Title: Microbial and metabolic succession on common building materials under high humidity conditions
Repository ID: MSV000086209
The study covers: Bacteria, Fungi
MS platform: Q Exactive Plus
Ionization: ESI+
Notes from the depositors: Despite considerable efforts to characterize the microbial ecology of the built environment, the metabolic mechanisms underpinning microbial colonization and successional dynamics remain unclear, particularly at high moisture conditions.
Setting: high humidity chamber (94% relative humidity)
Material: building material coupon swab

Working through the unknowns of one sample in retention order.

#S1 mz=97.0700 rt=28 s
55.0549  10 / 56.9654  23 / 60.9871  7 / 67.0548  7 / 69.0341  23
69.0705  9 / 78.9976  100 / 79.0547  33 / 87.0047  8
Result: No confident formula. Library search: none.

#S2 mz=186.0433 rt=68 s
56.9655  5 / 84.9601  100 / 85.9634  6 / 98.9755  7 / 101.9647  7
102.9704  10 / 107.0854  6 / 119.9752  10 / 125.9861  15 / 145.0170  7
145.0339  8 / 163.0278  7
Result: Reads as calcium adduct ion (CaC6H12NO3+).

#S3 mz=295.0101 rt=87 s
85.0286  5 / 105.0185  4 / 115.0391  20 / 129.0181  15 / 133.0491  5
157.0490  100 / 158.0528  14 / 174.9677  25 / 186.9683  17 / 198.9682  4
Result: By mass alone: 115.0391 C5H7O3+, 85.0286 C4H5O2+. No confident formula. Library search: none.
